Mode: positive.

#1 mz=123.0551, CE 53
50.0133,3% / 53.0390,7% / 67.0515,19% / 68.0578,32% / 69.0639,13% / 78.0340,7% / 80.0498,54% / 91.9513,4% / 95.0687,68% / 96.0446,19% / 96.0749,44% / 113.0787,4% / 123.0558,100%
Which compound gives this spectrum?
Composition C6H7N2O+; not identified further. The spectrum may be mixed. RT 1272 s.

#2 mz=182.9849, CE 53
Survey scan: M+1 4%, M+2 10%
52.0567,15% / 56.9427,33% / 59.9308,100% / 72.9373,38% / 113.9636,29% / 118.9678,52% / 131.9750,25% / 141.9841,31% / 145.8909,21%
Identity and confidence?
Reads as inorganic or metal-containing ion. RT 1272 s.

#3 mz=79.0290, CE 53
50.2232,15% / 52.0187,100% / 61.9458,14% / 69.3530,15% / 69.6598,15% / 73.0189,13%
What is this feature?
Ion C4H3N2+, likely [M+H]+ of C4H2N2; structure open. RT 1273 s.
Peaks:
52.0187 C3H2N+
Possible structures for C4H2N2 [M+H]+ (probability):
fumaronitrile, N#CC=CC#N: 0.12
something else: 0.88

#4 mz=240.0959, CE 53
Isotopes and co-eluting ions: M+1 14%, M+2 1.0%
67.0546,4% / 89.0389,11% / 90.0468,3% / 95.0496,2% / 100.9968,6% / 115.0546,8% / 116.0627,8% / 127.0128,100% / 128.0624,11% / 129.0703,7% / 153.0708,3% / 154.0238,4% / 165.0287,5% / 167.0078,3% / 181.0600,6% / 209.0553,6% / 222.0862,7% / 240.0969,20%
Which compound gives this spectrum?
Composition C13H17ClNO+; not identified further. The selected precursor is its M+2 isotope peak. RT 1275 s.

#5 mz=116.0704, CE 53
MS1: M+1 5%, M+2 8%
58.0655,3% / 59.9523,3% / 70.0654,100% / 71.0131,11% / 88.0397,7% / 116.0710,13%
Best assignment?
Tentatively Proline, O=C(O)C1CCCN1 (C5H9NO2, [M+H]+). Likely class: Carboxylic acids and derivatives. RT 1275 s.
Peaks:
70.0654 C4H8N+
71.0131 C3H3O2+
88.0397 C3H6NO2+
116.0710 C5H10NO2+ precursor
Possible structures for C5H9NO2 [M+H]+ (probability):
Proline, O=C(O)C1CCCN1: 0.59
something else: 0.41

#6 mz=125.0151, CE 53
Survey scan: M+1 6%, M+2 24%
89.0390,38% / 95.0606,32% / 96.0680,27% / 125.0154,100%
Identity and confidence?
Composition C7H6Cl+; not identified further. A better scan would help confirm this. RT 1275 s.

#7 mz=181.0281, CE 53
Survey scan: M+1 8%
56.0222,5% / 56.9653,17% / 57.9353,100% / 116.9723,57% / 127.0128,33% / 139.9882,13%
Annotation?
Reads as inorganic or metal-containing ion. RT 1276 s.

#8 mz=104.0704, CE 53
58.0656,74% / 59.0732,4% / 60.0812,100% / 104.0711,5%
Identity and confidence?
Ion C4H10NO2+, likely [M+H]+ of C4H9NO2; structure open. The spectrum may be mixed. RT 1276 s.
Peaks:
58.0656 C3H8N+
60.0812 C3H10N+
104.0711 C4H10NO2+ precursor

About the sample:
Organism: Rattus norvegicus
Instrument: Thermo Q Exactive Orbitrap
This injection: health: chronic social isolation (depression model); treatment: fluoxetine; dose: 15 mg/kg/day; time: 3 weeks treatment; material: serum; chromatography: HILIC; SeQuant ZIC-HILIC (150 x 2.1mm,5um)
Dataset: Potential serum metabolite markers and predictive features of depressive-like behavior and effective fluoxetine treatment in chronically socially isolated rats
